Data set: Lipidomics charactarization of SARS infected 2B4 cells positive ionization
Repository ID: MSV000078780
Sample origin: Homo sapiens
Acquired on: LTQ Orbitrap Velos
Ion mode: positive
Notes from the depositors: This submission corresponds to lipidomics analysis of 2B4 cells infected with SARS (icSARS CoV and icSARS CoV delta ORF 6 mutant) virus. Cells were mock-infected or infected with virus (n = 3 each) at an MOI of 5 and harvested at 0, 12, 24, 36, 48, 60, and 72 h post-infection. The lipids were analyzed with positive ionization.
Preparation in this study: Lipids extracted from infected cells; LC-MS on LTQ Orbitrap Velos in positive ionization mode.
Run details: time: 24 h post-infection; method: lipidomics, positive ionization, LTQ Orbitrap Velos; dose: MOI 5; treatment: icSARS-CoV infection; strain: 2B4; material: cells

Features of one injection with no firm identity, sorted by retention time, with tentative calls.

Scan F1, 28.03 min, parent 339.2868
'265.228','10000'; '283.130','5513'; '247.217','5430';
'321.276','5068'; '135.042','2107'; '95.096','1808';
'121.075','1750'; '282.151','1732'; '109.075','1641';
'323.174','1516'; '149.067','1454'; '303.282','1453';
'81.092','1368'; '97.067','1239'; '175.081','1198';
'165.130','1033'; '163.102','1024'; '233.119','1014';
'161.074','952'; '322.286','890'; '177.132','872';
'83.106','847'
Composition C21H39O3+; not identified further. This scan alone may not settle the call. Much of the strong signal is not assigned to this ion.

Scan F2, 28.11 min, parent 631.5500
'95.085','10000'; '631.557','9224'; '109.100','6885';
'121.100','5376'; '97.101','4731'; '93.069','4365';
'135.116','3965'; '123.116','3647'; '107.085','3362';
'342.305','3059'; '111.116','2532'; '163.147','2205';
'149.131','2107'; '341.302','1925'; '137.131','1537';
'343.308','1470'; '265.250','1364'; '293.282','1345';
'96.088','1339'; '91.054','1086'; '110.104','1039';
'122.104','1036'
Low-mass fragments fit 163.147 C12H19+, 149.131 C11H17+, 137.131 C10H17+, 135.116 C10H15+, 123.116 C9H15+, 121.100 C9H13+, 111.116 C8H15+, 109.100 C8H13+, 107.085 C8H11+, 97.101 C7H13+, 95.085 C7H11+, 93.069 C7H9+, 91.054 C7H7+. Tentative formulas, best first: C43H71N2O+ (score 0.11, explains 84%). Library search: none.

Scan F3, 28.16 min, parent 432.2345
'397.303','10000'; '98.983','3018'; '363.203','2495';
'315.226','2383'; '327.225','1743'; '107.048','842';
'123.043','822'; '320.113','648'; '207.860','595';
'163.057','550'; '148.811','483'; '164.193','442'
Tentative composition C24H34NO6+. This scan alone may not settle the call. Much of the strong signal is not assigned to this ion.

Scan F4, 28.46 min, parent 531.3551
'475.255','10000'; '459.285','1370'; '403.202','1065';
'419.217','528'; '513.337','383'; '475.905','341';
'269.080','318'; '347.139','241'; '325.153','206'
Tentative composition C32H52O4P+. This scan alone may not settle the call. Much of the strong signal is not assigned to this ion.

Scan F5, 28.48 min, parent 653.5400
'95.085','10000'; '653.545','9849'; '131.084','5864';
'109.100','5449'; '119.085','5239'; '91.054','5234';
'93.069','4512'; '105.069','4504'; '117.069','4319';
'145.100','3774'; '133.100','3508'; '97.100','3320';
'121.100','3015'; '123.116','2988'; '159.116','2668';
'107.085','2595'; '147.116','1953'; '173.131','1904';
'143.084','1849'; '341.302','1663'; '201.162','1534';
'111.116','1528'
Low-mass fragments fit 173.131 C13H17+, 159.116 C12H15+, 147.116 C11H15+, 145.100 C11H13+, 143.084 C11H11+, 133.100 C10H13+, 131.084 C10H11+, 123.116 C9H15+, 121.100 C9H13+, 119.085 C9H11+, 117.069 C9H9+, 111.116 C8H15+, 109.100 C8H13+, 107.085 C8H11+, 105.069 C8H9+, 97.100 C7H13+, 95.085 C7H11+, 93.069 C7H9+, 91.054 C7H7+. Often a marker: 91.054 (benzyl or tropylium); isomers are possible. Tentative formulas, best first: C38H73N2O6+ (score 0.33, explains 100%). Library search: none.

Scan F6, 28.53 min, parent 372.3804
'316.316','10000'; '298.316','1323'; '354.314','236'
Composition C23H50NO2+; not identified further. This scan alone may not settle the call. Much of the strong signal is not assigned to this ion.

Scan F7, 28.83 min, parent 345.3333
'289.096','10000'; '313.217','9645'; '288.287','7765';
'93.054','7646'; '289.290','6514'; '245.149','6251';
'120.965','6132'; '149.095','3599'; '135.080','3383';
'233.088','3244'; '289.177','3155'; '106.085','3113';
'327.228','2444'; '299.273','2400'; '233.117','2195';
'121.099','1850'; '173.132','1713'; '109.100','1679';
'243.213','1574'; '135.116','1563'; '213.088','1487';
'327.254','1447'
Tentative composition C21H45O3+.

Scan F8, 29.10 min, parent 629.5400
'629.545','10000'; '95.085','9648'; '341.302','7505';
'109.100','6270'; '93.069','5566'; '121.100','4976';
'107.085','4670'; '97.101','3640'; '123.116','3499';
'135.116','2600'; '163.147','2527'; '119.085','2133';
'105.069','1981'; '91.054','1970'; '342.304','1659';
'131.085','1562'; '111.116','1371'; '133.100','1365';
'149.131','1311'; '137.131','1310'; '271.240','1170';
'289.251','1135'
Tentative formulas, best first: C36H73N2O6+ (score 0.57, explains 96%). Under C36H73N2O6+: fragments: 341.302 C21H41O3+, 289.251 C20H33O+, 271.240 C20H31+, 163.147 C12H19+, 149.131 C11H17+, 137.131 C10H17+, 135.116 C10H15+, 133.100 C10H13+, 131.085 C10H11+, 123.116 C9H15+, 121.100 C9H13+, 119.085 C9H11+, 111.116 C8H15+, 109.100 C8H13+, 107.085 C8H11+, 105.069 C8H9+, 97.101 C7H13+, 95.085 C7H11+, 93.069 C7H9+, 91.054 C7H7+. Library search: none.
